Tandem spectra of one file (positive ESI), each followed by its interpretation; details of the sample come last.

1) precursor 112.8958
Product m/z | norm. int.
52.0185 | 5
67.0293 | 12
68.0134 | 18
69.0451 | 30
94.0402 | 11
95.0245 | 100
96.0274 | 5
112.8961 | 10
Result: Unknown. It comes off at 2.9 min. Energy setting: 35.

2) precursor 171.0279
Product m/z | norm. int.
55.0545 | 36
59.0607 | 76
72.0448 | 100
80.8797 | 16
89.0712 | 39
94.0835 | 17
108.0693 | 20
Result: The ion is C6H4N4NaO+. This ion alone may not settle the call. Some main peaks are unassigned, so the spectrum may be mixed. It comes off at 2.9 min. Energy setting: 35.

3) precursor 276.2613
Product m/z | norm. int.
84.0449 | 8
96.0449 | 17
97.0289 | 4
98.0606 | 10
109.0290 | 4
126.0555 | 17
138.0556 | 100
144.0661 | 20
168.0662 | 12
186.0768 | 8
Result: Best ion formula, uncertain: C16H35O3+. What was isolated is the M+1 isotope of that ion. The spectrum may be mixed. It comes off at 2.9 min. Energy setting: 35.

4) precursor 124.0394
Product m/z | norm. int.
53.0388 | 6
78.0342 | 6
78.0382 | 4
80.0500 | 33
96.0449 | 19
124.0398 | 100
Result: Tentatively nicotinic acid, O=C(O)c1cccnc1 (C6H5NO2, [M+H]+). It comes off at 2.9 min. Energy setting: 35.
Annotated peaks: 53.0388 = C4H5+ | 78.0342 = C5H4N+ | 80.0500 = C5H6N+ | 96.0449 = C5H6NO+ | 124.0398 = precursor
Possible structures for C6H5NO2 [M+H]+ (probability): nicotinic acid, O=C(O)c1cccnc1, p=52% | Isonicotinic acid, O=C(O)c1ccncc1, p=12% | something else, p=36%

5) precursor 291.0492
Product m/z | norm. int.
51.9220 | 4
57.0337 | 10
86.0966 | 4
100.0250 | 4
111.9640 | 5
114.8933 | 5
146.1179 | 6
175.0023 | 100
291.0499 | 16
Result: Candidate ion formulas, none certain: C8H12N4O6P+ (score 0.37, explains 59%). It comes off at 2.9 min. Energy setting: 35.

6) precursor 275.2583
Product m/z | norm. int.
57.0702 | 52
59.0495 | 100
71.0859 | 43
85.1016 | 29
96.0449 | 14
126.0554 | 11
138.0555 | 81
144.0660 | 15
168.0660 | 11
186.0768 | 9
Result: C16H35O3+; most likely C16H34O3 as [M+H]+. No structure assigned. It comes off at 2.9 min. Energy setting: 35.
Annotated peaks: 57.0702 = C4H9+ | 59.0495 = C3H7O+ | 71.0859 = C5H11+ | 85.1016 = C6H13+
Possible structures for C16H34O3 [M+H]+ (probability): 1-(1-decoxypropan-2-yloxy)propan-2-ol, CCCCCCCCCCOCC(C)OCC(C)O, p=34% | 2-(2-decoxypropoxy)propan-1-ol, CCCCCCCCCCOC(C)COC(C)CO, p=6% | something else, p=60%

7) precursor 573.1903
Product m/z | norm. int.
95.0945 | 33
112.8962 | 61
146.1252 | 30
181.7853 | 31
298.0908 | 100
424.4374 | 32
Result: The ion is C22H34N2NaO14+. This ion alone may not settle the call. It comes off at 2.9 min. Energy setting: 35.

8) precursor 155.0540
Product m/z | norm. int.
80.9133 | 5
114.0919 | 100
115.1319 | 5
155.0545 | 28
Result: The ion is C3H8N4NaO2+. This ion alone may not settle the call. Some main peaks are unassigned, so the spectrum may be mixed. It comes off at 2.9 min. Energy setting: 35.

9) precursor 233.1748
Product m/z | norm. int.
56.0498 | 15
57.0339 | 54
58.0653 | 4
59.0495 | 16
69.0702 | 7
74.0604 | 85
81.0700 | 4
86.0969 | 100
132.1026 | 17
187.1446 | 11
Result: No annotation. It comes off at 2.9 min. Energy setting: 35.

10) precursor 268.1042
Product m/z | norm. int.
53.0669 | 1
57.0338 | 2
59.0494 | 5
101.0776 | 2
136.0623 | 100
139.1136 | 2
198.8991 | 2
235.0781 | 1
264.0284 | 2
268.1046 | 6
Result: The ion is C10H14N5O4+. This scan alone may not settle the call. It comes off at 3.0 min. Energy setting: 35.
Annotated peaks: 59.0494 = C3H7O+ | 136.0623 = C5H6N5+ | 268.1046 = precursor
Possible structures for C10H13N5O4 [M+H]+ (probability): 2-(hydroxymethyl)-5-(2-imino-1H-purin-9-yl)oxolane-3,4-diol, N=c1nc2c(c[nH]1)ncn2C1OC(CO)C(O)C1O, p=14% | Adenosine, Nc1ncnc2c1ncn2C1OC(CO)C(O)C1O, p=6% | 2-(6-aminopurin-9-yl)-5-methoxyoxolane-3,4-diol, COC1OC(n2cnc3c(N)ncnc32)C(O)C1O, p=5% | something else, p=75%

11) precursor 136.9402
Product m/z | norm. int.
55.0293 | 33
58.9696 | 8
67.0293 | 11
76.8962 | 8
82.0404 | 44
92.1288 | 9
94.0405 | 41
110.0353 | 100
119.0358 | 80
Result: Not annotated. The spectrum may be mixed. It comes off at 3.0 min. Energy setting: 35.

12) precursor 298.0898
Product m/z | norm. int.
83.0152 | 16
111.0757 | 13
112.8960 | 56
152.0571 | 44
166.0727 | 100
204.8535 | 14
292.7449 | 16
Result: The ion is C11H17NNaO7+. This scan alone may not settle the call. Some main peaks are unassigned, so the spectrum may be mixed. The spectrum may be mixed. It comes off at 3.0 min. Energy setting: 35.

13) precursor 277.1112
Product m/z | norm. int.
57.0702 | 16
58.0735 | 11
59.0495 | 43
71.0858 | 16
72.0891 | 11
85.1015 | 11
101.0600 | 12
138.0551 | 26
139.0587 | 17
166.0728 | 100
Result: The ion is C11H18NO7+. What was isolated is the M+1 isotope of that ion. The spectrum may be mixed. It comes off at 3.0 min. Energy setting: 35.

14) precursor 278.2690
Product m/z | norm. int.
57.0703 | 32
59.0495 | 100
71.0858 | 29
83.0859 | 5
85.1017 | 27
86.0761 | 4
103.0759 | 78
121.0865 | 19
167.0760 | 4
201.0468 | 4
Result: [M+NH4]+ of C15H32O3; a weak lead is 1-[2-(2-methoxyethoxy)ethoxy]decane, CCCCCCCCCCOCCOCCOC or something close to it. It comes off at 3.0 min. Energy setting: 35.
Annotated peaks: 57.0703 = C4H9+ | 59.0495 = C3H7O+ | 71.0858 = C5H11+ | 83.0859 = C6H11+ | 85.1017 = C6H13+ | 103.0759 = C5H11O2+ | 121.0865 = C5H13O3+
Possible structures for C15H32O3 [M+NH4]+ (probability): 1-[2-(2-methoxyethoxy)ethoxy]decane, CCCCCCCCCCOCCOCCOC, p=52% | 2-(1-decoxypropan-2-yloxy)ethanol, CCCCCCCCCCOCC(C)OCCO, p=4% | something else, p=44%

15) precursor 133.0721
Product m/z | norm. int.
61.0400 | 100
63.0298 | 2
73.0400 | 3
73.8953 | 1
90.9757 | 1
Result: C3H9N4O2+; most likely C3H8N4O2 as [M+H]+. No structure assigned. It comes off at 3.0 min. Energy setting: 35.
Possible structures for C3H8N4O2 [M+H]+ (probability): methylenediurea, NC(=O)NCNC(N)=O, p=15% | something else, p=85%

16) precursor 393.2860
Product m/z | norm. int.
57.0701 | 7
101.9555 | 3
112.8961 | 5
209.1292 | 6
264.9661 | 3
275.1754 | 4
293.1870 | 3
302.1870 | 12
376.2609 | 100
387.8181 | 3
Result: [M+NH4]+ of C21H33N3O3; a weak lead is CC(C)(C)C(=O)Nc1cc(NC(=O)C(C)(C)C)cc(NC(=O)C(C)(C)C)c1 or something close to it. It comes off at 3.0 min. Energy setting: 35.
Annotated peaks: 57.0701 = C4H9+ | 209.1292 = C11H17N2O2+ | 376.2609 = C21H34N3O3+
Possible structures for C21H33N3O3 [M+NH4]+ (probability): CC(C)(C)C(=O)Nc1cc(NC(=O)C(C)(C)C)cc(NC(=O)C(C)(C)C)c1, p=36% | something else, p=64%

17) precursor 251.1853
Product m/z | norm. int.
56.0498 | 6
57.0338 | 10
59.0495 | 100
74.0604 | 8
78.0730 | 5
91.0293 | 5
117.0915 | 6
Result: [M+H]+ of C12H26O5; a weak lead is Tetrapropylene glycol, CC(O)COC(C)COC(C)COC(C)CO or something close to it. It comes off at 3.0 min. Energy setting: 35.
Annotated peaks: 57.0338 = C3H5O+ | 59.0495 = C3H7O+ | 117.0915 = C6H13O2+
Possible structures for C12H26O5 [M+H]+ (probability): Tetrapropylene glycol, CC(O)COC(C)COC(C)COC(C)CO, p=38% | CC(O)COCC(C)OC(C)COCC(C)O, p=7% | 1-[2-[2-(2-hydroxypropoxy)propoxy]propoxy]propan-2-ol, CC(O)COCC(C)OCC(C)OCC(C)O, p=6% | 3-[3-[3-(3-hydroxypropoxy)propoxy]propoxy]propan-1-ol, OCCCOCCCOCCCOCCCO, p=4% | something else, p=45%

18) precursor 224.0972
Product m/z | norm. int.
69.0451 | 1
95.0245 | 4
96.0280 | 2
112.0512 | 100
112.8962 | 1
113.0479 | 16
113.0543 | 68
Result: The ion is C8H11N6O2+. What was isolated is the M+1 isotope of that ion. It comes off at 3.0 min. Energy setting: 35.

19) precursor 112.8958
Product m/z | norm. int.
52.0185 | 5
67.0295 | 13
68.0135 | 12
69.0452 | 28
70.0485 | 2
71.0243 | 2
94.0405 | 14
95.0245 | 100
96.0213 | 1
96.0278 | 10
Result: No annotation. The spectrum may be mixed. It comes off at 3.0 min. Energy setting: 35.

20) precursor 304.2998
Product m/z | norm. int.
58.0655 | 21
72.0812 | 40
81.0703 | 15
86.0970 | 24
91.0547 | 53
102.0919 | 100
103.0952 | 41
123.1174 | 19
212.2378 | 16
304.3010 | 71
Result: Best ion formula, uncertain: C21H38N+. The spectrum may be mixed. It comes off at 3.0 min. Energy setting: 35.
Annotated peaks: 58.0655 = C3H8N+ | 72.0812 = C4H10N+ | 81.0703 = C6H9+ | 86.0970 = C5H12N+ | 91.0547 = C7H7+ | 123.1174 = C9H15+ | 212.2378 = C14H30N+ | 304.3010 = precursor

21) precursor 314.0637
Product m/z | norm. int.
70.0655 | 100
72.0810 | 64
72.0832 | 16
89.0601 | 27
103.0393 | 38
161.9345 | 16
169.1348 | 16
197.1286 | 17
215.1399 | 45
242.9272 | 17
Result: Best ion formula, uncertain: C11H17KNO7+. This ion alone may not settle the call. It comes off at 3.0 min. Energy setting: 35.
Annotated peaks: 70.0655 = C4H8N+ | 72.0810 = C4H10N+ | 89.0601 = C4H9O2+ | 103.0393 = C4H7O3+

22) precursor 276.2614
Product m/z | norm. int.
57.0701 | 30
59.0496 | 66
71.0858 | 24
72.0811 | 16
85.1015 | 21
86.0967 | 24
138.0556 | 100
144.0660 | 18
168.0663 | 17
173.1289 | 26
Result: Unassigned. It comes off at 3.0 min. Energy setting: 35.

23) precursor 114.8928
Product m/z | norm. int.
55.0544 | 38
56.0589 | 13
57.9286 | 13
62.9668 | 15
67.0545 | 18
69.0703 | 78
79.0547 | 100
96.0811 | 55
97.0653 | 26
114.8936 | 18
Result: Unknown. The spectrum may be mixed. It comes off at 3.0 min. Energy setting: 35.

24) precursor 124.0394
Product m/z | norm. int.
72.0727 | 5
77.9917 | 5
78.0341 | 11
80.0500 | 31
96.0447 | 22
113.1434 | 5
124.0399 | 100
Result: Likely nicotinic acid, O=C(O)c1cccnc1 or a close isomer (C6H5NO2, [M+H]+). It comes off at 3.0 min. Energy setting: 35.
Annotated peaks: 78.0341 = C5H4N+ | 80.0500 = C5H6N+ | 96.0447 = C5H6NO+ | 124.0399 = precursor
Possible structures for C6H5NO2 [M+H]+ (probability): nicotinic acid, O=C(O)c1cccnc1, p=46% | Isonicotinic acid, O=C(O)c1ccncc1, p=7% | 1,4-dihydrofuro[3,4-b]pyrrol-6-one, O=C1OCc2cc[nH]c21, p=3% | something else, p=44%

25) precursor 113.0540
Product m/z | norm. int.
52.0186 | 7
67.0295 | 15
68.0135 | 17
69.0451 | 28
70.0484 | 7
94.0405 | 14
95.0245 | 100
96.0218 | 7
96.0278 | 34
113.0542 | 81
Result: [M+H]+ of C4H5N3O, probably Cytosine, N=c1ccnc(O)[nH]1. What was isolated is the M+1 isotope of that ion. It comes off at 3.0 min. Energy setting: 35.

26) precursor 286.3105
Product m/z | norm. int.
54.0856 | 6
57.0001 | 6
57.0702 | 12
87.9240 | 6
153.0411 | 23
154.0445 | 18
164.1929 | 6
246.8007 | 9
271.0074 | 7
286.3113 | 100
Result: The ion is C18H40NO+. This scan alone may not settle the call. It comes off at 3.1 min. Energy setting: 35.

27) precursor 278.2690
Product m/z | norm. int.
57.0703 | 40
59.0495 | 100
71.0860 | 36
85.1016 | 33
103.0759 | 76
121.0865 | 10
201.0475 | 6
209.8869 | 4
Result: [M+NH4]+ of C15H32O3; a weak lead is 1-[2-(2-methoxyethoxy)ethoxy]decane, CCCCCCCCCCOCCOCCOC or something close to it. It comes off at 3.1 min. Energy setting: 35.
Annotated peaks: 57.0703 = C4H9+ | 59.0495 = C3H7O+ | 71.0860 = C5H11+ | 85.1016 = C6H13+ | 103.0759 = C5H11O2+ | 121.0865 = C5H13O3+
Possible structures for C15H32O3 [M+NH4]+ (probability): 1-[2-(2-methoxyethoxy)ethoxy]decane, CCCCCCCCCCOCCOCCOC, p=52% | 2-(1-decoxypropan-2-yloxy)ethanol, CCCCCCCCCCOCC(C)OCCO, p=4% | something else, p=44%

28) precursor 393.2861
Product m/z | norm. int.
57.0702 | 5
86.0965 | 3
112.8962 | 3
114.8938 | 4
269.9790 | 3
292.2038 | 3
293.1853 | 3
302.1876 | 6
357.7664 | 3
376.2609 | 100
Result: [M+NH4]+ of C21H33N3O3; a weak lead is CC(C)(C)C(=O)Nc1cc(NC(=O)C(C)(C)C)cc(NC(=O)C(C)(C)C)c1 or something close to it. It comes off at 3.1 min. Energy setting: 35.
Annotated peaks: 57.0702 = C4H9+ | 376.2609 = C21H34N3O3+
Possible structures for C21H33N3O3 [M+NH4]+ (probability): CC(C)(C)C(=O)Nc1cc(NC(=O)C(C)(C)C)cc(NC(=O)C(C)(C)C)c1, p=36% | something else, p=64%

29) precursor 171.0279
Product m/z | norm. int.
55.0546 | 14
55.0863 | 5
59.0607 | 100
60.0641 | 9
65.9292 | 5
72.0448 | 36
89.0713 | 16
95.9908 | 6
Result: C3H8KN4O2+; most likely C3H8N4O2 as [M+K]+. No structure assigned. This ion alone may not settle the call. It comes off at 3.1 min. Energy setting: 35.
Annotated peaks: 59.0607 = C2H7N2+

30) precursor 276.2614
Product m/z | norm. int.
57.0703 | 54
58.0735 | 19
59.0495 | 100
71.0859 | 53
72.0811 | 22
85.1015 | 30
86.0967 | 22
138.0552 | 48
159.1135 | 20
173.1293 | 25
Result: Unassigned. The spectrum may be mixed. It comes off at 3.1 min. Energy setting: 35.

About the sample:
Organism: Vibrio cholerae
MS platform: Thermo Fusion Orbitrap
Study design: Vibrio cholerae wild type and mutants lacking (p)ppGpp synthesis/hydrolysis genes and/or dksA were profiled by untargeted metabolomics to understand increased beta-lactam sensitivity. Mutant metabolomes are compared with the wild type N16961 to find changes in cell wall and membrane metabolites.
Strain: N16961 background
Method: hilic pos
Material: bacterial cells
Sample: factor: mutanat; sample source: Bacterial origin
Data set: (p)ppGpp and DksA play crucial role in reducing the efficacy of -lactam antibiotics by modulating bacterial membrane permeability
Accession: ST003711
